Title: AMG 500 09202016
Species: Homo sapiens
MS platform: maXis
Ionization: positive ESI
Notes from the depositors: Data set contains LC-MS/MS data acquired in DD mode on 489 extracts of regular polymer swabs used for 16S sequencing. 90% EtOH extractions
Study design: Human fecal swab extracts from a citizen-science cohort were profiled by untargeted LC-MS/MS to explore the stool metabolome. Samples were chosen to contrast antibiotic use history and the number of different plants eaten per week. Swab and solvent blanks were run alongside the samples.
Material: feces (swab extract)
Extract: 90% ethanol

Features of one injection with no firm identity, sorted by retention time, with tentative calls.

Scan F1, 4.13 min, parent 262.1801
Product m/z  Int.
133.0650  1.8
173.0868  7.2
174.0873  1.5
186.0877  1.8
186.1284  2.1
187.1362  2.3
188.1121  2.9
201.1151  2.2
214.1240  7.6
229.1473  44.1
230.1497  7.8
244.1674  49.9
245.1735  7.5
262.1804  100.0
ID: The ion is C16H24NO2+. A better scan would help confirm this.

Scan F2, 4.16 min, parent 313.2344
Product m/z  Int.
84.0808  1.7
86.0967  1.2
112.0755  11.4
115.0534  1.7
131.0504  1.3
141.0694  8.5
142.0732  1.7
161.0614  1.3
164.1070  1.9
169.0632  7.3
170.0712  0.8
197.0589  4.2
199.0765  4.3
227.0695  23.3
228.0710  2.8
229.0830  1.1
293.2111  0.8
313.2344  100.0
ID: The ion is C16H34NaO4+. Another ion of the same compound would help confirm this.

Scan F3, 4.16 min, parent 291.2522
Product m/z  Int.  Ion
85.1021  15.7
89.0598  57.2
95.0893  4.9
98.9741  3.4
100.1232  4.2
101.0622  4.9
107.0701  19.8  C4H11O3+
109.1022  4.0
133.0834  5.2
135.0005  4.7
141.1626  7.9  C10H21+
151.0963  100.0  C6H15O4+
152.1047  4.0
153.1290  3.8
183.1193  4.9
227.1971  3.4
266.1431  3.4
ID: Ion C16H35O4+, likely [M+H]+ of C16H34O4; structure open. Likely class: Organooxygen compounds. A better scan would help confirm this.
Structure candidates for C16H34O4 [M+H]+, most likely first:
39% 2-[2-(2-decoxyethoxy)ethoxy]ethanol, CCCCCCCCCCOCCOCCOCCO
61% none of these

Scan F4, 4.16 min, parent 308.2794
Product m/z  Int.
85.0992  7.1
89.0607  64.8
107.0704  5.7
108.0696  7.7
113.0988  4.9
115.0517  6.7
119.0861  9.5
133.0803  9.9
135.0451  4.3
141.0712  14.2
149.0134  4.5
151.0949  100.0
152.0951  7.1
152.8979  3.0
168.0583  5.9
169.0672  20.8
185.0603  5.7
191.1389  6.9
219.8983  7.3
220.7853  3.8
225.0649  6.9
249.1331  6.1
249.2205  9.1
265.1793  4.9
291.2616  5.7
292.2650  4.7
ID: Tentative composition C16H38NO4+. Much of the strong signal is not assigned to this ion.

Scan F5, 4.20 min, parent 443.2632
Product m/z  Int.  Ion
91.0535  9.5  C7H7+
93.0702  3.1
95.0869  3.9
105.0698  6.6  C8H9+
107.0871  4.4
119.0855  10.1  C9H11+
121.1012  6.9  C9H13+
133.0998  11.1
135.1127  3.1
147.1168  14.7  C11H15+
161.1325  4.1  C12H17+
175.1476  3.9
203.1793  100.0  C15H23+
204.1788  7.9
221.1911  3.2
ID: Tentative composition C23H39O8+.
Structure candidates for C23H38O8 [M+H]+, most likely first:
11% Cochliobolin E, CC(=O)OCC1C2C(COC3OC(CO)C(O)C(O)C3O)=C(C)C1(C)CCC2C(C)C
89% none of these

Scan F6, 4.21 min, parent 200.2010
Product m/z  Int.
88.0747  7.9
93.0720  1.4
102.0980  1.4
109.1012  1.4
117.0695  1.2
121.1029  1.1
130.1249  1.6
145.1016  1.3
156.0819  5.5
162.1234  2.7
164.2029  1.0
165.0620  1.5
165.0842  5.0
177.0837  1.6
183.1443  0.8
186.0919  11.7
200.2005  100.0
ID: Ion C12H26NO+, likely [M+H]+ of C12H25NO; structure open.

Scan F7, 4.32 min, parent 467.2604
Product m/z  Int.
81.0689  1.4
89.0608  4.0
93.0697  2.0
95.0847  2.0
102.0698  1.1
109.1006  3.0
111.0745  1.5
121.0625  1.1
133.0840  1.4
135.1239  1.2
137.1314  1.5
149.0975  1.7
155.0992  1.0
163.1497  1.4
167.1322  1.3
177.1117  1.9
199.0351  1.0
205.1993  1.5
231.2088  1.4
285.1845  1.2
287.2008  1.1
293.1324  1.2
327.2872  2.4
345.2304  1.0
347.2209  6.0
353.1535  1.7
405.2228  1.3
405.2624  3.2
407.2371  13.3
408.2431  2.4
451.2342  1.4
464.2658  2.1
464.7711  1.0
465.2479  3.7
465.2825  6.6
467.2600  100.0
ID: Tentative composition C23H40NaO8+. A better scan would help confirm this.

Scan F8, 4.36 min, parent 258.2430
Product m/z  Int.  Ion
212.2393  1.5
230.2469  37.3  C14H32NO+ (loss of CO)
231.2509  4.3
240.2316  13.1  C15H30NO+ (loss of H2O)
241.2332  1.6
258.2426  100.0  C15H32NO2+ precursor
ID: The ion is C15H32NO2+. A better scan would help confirm this.

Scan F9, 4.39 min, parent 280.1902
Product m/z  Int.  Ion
95.0849  1.2  C7H11+
109.1008  1.3  C8H13+
110.1016  1.3
121.0999  0.9
136.1115  1.3  C9H14N+
150.0904  4.5  C9H12NO+
151.0945  1.2
152.1088  1.9
182.1138  1.1
185.1324  1.0
194.0807  4.0  C10H12NO3+ (loss of C6H14)
195.0900  3.7
196.0921  1.0
206.1262  0.8
224.1279  27.9  C12H18NO3+ (loss of C4H8)
225.1311  6.1
226.1306  1.1
280.1908  100.0  C16H26NO3+ precursor
ID: Ion C16H26NO3+, likely [M+H]+ of C16H25NO3; structure open. A better scan would help confirm this.
Structure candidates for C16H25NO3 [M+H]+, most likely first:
39% Axomadol, COc1cccc(C2(O)CC(O)CCC2CN(C)C)c1
61% none of these

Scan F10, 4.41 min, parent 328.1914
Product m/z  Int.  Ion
81.0711  3.4
95.0880  4.6
101.0807  3.8
103.0531  25.5  C8H7+
105.0464  3.3
107.0844  7.6  C8H11+
108.0881  5.1
109.0681  3.8
123.1160  4.0  C9H15+
125.0979  4.9
131.0486  100.0  C9H7O+
131.0852  3.7
132.0492  4.5
135.0448  10.2
136.0445  4.0
142.1221  4.0  C8H16NO+
149.0577  3.9
157.0645  5.5  C11H9O+
161.0618  35.2
167.1324  16.7
168.1298  3.7
170.0714  4.6
172.9019  3.4
180.1408  5.0
187.0793  8.0
197.0923  4.5
203.1053  3.9
220.1249  4.6
222.1337  3.7
227.1089  3.9
267.2643  4.0
271.2005  3.7
293.7534  3.9
303.3020  3.7
326.1379  4.9
328.1902  84.0  C20H26NO3+ precursor
ID: Tentative composition C20H26NO3+. A better scan would help confirm this.

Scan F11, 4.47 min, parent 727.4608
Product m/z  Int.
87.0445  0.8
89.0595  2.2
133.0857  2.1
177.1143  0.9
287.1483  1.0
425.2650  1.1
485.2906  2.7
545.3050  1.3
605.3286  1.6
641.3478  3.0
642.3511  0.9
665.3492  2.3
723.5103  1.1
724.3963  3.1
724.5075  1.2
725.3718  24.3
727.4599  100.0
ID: Tentative composition C37H68NaO12+. Another ion of the same compound would help confirm this.

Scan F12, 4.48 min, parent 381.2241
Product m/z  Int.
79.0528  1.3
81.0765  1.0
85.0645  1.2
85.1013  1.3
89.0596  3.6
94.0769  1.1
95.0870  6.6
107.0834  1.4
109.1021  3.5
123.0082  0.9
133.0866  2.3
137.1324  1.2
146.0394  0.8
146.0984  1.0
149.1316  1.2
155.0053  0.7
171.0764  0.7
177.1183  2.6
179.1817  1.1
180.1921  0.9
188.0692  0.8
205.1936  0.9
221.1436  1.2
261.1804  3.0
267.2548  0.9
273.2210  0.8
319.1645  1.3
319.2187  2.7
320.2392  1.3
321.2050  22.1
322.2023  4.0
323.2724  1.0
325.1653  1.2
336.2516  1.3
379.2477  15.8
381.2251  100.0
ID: Tentative composition C19H34NaO6+. A better scan would help confirm this.

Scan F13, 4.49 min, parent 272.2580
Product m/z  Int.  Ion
93.0708  3.2
95.0867  6.0
97.0643  3.4
99.0791  6.8
99.1156  4.7
106.0468  4.4
108.0923  3.7
109.1018  7.9  C8H13+
113.0961  3.8
121.1096  3.8
123.1151  3.8
133.1049  4.1
135.1166  3.7
153.1228  4.6
156.1675  4.0
157.1795  4.8
158.1920  13.5
161.1358  4.1
173.1359  3.8
187.1086  4.1
192.9483  6.0
200.1111  3.4
202.2048  4.8
211.1123  3.9
212.2371  21.0  C14H30N+ (loss of C2H4O2)
215.9407  3.2
219.2145  3.3
228.2329  3.3
230.2471  100.0  C14H32NO+ (loss of C2H2O)
231.2221  6.3
231.2524  11.0
235.2021  7.7
253.2179  8.6
254.2564  7.2
270.3154  91.4
272.2578  93.2  C16H34NO2+ precursor
ID: Tentative composition C16H34NO2+. A better scan would help confirm this.

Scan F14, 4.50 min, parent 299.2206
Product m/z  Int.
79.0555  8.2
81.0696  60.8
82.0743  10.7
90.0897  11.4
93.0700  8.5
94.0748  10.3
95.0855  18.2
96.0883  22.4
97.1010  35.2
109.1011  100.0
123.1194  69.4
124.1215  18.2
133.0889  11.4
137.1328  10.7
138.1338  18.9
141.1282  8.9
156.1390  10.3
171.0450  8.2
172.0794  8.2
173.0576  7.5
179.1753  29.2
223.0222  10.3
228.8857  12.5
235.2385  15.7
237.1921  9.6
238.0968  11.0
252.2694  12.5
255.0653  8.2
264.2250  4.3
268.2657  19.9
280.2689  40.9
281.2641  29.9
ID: Tentative composition C17H31O4+. A better scan would help confirm this. Much of the strong signal is not assigned to this ion.

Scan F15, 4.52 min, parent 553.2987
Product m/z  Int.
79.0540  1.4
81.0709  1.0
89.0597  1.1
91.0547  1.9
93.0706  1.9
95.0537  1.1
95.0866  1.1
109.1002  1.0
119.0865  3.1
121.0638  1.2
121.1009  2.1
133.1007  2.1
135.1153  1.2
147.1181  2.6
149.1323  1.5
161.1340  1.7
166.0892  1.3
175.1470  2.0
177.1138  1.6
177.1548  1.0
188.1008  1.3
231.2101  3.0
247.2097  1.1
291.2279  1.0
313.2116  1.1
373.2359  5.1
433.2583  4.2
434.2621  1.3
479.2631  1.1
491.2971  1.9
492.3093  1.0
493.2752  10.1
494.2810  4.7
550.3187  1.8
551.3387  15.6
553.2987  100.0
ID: Precursor loses C6H12O6 to 373.2359. By mass alone: 149.1323 C11H17+, 133.1007 C10H13+, 121.1009 C9H13+, 89.0597 C4H9O2+, 79.0540 C6H7+.

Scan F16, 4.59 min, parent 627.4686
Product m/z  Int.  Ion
85.1011  22.4  C6H13+
87.0442  11.5  C4H7O2+
89.0599  100.0  C4H9O2+
90.0639  9.2
97.1009  3.6
99.1154  7.4
113.1319  7.3  C8H17+
117.0906  9.4  C6H13O2+
121.0646  3.4
131.0684  4.3
133.0860  98.4  C6H13O3+
134.0908  6.2
169.1960  10.9
177.1117  43.2  C8H17O4+
213.2225  10.9
221.1373  9.7  C10H21O5+
257.2469  22.9  C16H33O2+
265.1624  4.9
283.1768  4.3
301.2725  10.4  C18H37O3+
309.1913  3.1
327.2009  3.5
329.2482  3.2
415.2536  3.2
459.2761  7.1
627.4651  10.7  C32H67O11+ precursor
ID: [M+H]+ of C32H66O11; a weak lead is CCCCCCCCCCCCOCCOCCOCCOCCOCCOCCOCCOCCOCCOCCO or something close to it. Likely class: Organooxygen compounds.
Structure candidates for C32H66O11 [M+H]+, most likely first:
45% CCCCCCCCCCCCOCCOCCOCCOCCOCCOCCOCCOCCOCCOCCO
55% none of these
